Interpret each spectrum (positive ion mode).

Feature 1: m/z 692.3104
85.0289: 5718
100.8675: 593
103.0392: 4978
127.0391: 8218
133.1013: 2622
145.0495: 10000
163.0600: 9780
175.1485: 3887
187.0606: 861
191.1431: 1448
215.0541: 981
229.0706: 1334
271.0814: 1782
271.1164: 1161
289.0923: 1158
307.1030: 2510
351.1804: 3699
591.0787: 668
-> Tentative composition C31H50NO16+. This scan alone may not settle the call. Eluted at 4.8 min.
Fragment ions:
- m/z 351.1804 C19H27O6+
- m/z 307.1030 C12H19O9+
- m/z 289.0923 C12H17O8+
- m/z 271.0814 C12H15O7+
- m/z 229.0706 C10H13O6+
- m/z 191.1431 C13H19O+
- m/z 187.0606 C8H11O5+
- m/z 175.1485 C13H19+
- m/z 163.0600 C6H11O5+
- m/z 145.0495 C6H9O4+
- m/z 133.1013 C10H13+
- m/z 127.0391 C6H7O3+
- m/z 103.0392 C4H7O3+
- m/z 85.0289 C4H5O2+

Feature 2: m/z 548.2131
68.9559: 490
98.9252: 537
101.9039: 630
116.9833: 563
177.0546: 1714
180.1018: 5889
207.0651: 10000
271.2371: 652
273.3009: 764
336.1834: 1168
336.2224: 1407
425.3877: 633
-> Tentative composition C27H34NO11+. Eluted at 4.0 min.
Fragment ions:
- m/z 207.0651 C11H11O4+
- m/z 180.1018 C10H14NO2+
- m/z 177.0546 C10H9O3+

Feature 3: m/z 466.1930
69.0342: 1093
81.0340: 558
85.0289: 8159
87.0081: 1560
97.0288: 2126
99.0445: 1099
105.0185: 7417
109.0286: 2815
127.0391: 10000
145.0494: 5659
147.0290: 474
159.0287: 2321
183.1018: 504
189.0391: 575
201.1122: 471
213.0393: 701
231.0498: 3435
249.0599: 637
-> Likely formula C19H28O12 ([M+NH4]+, ion C19H32NO12+). Eluted at 4.9 min.
Fragment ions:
- m/z 249.0599 C9H13O8+
- m/z 231.0498 C9H11O7+
- m/z 213.0393 C9H9O6+
- m/z 201.1122 C10H17O4+
- m/z 189.0391 C7H9O6+
- m/z 183.1018 C10H15O3+
- m/z 159.0287 C6H7O5+
- m/z 147.0290 C5H7O5+
- m/z 145.0494 C6H9O4+
- m/z 127.0391 C6H7O3+
- m/z 109.0286 C6H5O2+
- m/z 105.0185 C3H5O4+
- m/z 99.0445 C5H7O2+
- m/z 97.0288 C5H5O2+
- m/z 87.0081 C3H3O3+
- m/z 85.0289 C4H5O2+
- m/z 81.0340 C5H5O+
- m/z 69.0342 C4H5O+

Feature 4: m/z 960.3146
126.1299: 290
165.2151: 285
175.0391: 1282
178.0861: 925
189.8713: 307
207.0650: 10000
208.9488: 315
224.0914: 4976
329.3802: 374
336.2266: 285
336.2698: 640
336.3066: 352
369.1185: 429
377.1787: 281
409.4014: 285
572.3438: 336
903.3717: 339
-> Tentative composition C45H54NO22+. Eluted at 4.5 min.
Fragment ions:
- m/z 369.1185 C17H21O9+
- m/z 336.2698 C24H34N+
- m/z 224.0914 C11H14NO4+
- m/z 207.0650 C11H11O4+
- m/z 178.0861 C10H12NO2+
- m/z 175.0391 C10H7O3+

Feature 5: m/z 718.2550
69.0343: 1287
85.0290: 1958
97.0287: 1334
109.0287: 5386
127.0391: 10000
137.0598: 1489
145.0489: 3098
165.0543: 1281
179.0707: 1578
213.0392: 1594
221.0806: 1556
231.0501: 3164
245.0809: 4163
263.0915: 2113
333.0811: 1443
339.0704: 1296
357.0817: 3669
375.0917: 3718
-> Tentative composition C31H44NO18+. Eluted at 4.1 min.
Fragment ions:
- m/z 375.0917 C15H19O11+
- m/z 357.0817 C15H17O10+
- m/z 339.0704 C15H15O9+
- m/z 333.0811 C13H17O10+
- m/z 263.0915 C14H15O5+
- m/z 245.0809 C14H13O4+
- m/z 231.0501 C9H11O7+
- m/z 221.0806 C12H13O4+
- m/z 213.0392 C9H9O6+
- m/z 179.0707 C10H11O3+
- m/z 165.0543 C9H9O3+
- m/z 145.0489 C6H9O4+
- m/z 137.0598 C8H9O2+
- m/z 127.0391 C6H7O3+
- m/z 109.0287 C6H5O2+
- m/z 97.0287 C5H5O2+
- m/z 85.0290 C4H5O2+
- m/z 69.0343 C4H5O+

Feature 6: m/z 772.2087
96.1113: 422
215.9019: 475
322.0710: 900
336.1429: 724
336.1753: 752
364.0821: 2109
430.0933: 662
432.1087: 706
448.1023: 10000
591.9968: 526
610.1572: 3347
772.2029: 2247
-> Neutral losses: C6H10O5 to 610.1572, C12H20O10 to 448.1023. Formula: undetermined. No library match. Eluted at 3.9 min.

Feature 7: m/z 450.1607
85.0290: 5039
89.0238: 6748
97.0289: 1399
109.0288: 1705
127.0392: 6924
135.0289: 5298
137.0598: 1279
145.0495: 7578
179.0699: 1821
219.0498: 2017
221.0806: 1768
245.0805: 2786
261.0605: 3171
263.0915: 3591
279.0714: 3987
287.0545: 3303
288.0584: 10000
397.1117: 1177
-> Likely formula C18H24O12 ([M+NH4]+, ion C18H28NO12+). Class: Saccharolipids. Eluted at 3.3 min.
Chance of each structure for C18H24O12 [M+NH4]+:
- O=C(O)CC(O)C(=O)OCC1OC(OCCc2ccc(O)c(O)c2)C(O)C(O)C1O (in silico) 0.18
- none of these 0.82
Fragment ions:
- m/z 287.0545 C15H11O6+ (C3H17NO6 lost)
- m/z 279.0714 C10H15O9+ (C8H13NO3 lost)
- m/z 261.0605 C10H13O8+ (C8H15NO4 lost)
- m/z 245.0805 C14H13O4+
- m/z 221.0806 C12H13O4+
- m/z 219.0498 C8H11O7+
- m/z 179.0699 C10H11O3+
- m/z 145.0495 C6H9O4+
- m/z 137.0598 C8H9O2+
- m/z 135.0289 C4H7O5+
- m/z 127.0392 C6H7O3+
- m/z 109.0288 C6H5O2+
- m/z 97.0289 C5H5O2+
- m/z 89.0238 C3H5O3+
- m/z 85.0290 C4H5O2+

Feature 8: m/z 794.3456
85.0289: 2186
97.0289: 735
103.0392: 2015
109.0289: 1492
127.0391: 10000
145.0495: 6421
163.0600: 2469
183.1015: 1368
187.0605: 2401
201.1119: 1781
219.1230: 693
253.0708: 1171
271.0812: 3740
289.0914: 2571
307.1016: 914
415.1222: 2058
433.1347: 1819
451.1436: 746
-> Tentative composition C35H56NO19+. Another ion of the same compound would help confirm this. Eluted at 5.2 min.
Fragment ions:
- m/z 451.1436 C18H27O13+
- m/z 433.1347 C18H25O12+
- m/z 289.0914 C12H17O8+
- m/z 271.0812 C12H15O7+
- m/z 253.0708 C12H13O6+
- m/z 219.1230 C10H19O5+
- m/z 201.1119 C10H17O4+
- m/z 187.0605 C8H11O5+
- m/z 183.1015 C10H15O3+
- m/z 163.0600 C6H11O5+
- m/z 145.0495 C6H9O4+
- m/z 127.0391 C6H7O3+
- m/z 109.0289 C6H5O2+
- m/z 103.0392 C4H7O3+
- m/z 97.0289 C5H5O2+
- m/z 85.0289 C4H5O2+

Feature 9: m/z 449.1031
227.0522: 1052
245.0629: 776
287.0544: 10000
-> Tentative composition C28H17O6+. Possibly formed in the source. Eluted at 2.0 min.

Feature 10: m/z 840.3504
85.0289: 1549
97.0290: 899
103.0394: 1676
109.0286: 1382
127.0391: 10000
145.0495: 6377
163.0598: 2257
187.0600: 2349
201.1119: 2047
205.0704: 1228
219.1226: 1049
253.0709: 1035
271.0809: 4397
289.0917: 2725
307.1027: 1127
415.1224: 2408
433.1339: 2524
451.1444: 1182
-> By mass alone: 145.0495 C6H9O4+, 127.0391 C6H7O3+, 109.0286 C6H5O2+, 103.0394 C4H7O3+, 97.0290 C5H5O2+, 85.0289 C4H5O2+. Formula: undetermined. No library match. Eluted at 4.5 min.

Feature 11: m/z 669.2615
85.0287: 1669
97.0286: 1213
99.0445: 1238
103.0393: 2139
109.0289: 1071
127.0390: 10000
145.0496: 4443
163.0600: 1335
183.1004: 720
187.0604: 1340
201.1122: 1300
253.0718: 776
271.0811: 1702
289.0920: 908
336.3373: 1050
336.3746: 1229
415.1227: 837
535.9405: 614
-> By mass alone: 145.0496 C6H9O4+, 127.0390 C6H7O3+, 109.0289 C6H5O2+, 103.0393 C4H7O3+, 99.0445 C5H7O2+, 97.0286 C5H5O2+, 85.0287 C4H5O2+. Candidate ion formulas, none certain: C29H49O13S2+, score 0.29; C29H41N4O14+, score 0.16. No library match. Eluted at 5.2 min.

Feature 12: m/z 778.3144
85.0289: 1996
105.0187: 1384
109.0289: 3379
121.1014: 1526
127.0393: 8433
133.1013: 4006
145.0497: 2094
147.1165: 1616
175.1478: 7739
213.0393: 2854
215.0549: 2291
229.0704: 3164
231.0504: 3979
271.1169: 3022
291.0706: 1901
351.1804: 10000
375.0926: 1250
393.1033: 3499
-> By mass alone: 147.1165 C11H15+, 145.0497 C6H9O4+, 133.1013 C10H13+, 127.0393 C6H7O3+, 121.1014 C9H13+, 109.0289 C6H5O2+, 105.0187 C3H5O4+, 85.0289 C4H5O2+. Formula: undetermined. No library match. Eluted at 5.1 min.

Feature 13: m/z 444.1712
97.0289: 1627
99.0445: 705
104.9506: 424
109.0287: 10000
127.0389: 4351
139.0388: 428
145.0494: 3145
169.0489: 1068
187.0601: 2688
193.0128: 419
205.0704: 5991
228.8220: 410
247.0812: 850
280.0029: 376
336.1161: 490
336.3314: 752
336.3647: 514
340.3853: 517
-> [M+NH4]+ of C16H26O13; a weak lead is CC(=O)OCC1OC(OC2C(COC(C)=O)OC(O)C(O)C2O)C(O)C(O)C1O or something close to it. Class: Organooxygen compounds. Eluted at 2.6 min.
Fragment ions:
- m/z 247.0812 C10H15O7+ (C6H15NO6 lost)
- m/z 205.0704 C8H13O6+
- m/z 193.0128 C9H5O5+
- m/z 187.0601 C8H11O5+
- m/z 169.0489 C8H9O4+
- m/z 145.0494 C6H9O4+
- m/z 139.0388 C7H7O3+
- m/z 127.0389 C6H7O3+
- m/z 109.0287 C6H5O2+
- m/z 99.0445 C5H7O2+
- m/z 97.0289 C5H5O2+

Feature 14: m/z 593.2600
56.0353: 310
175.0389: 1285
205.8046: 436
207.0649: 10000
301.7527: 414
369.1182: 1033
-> Tentative composition C30H41O12+. Eluted at 5.1 min.
Fragment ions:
- m/z 369.1182 C17H21O9+
- m/z 207.0649 C11H11O4+
- m/z 175.0389 C10H7O3+

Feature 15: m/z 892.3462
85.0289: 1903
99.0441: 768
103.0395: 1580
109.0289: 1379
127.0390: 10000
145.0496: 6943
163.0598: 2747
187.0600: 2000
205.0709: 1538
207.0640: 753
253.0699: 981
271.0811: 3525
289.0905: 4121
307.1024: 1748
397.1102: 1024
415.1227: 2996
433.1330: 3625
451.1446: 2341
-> By mass alone: 145.0496 C6H9O4+, 127.0390 C6H7O3+, 109.0289 C6H5O2+, 103.0395 C4H7O3+, 99.0441 C5H7O2+, 85.0289 C4H5O2+. Formula: undetermined. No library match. Eluted at 4.6 min.

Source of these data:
Source: Aechmea nudicaulis
MS platform: Orbitrap Fusion
Setting: botanical garden, adult live plants
Material: leaf
Dataset: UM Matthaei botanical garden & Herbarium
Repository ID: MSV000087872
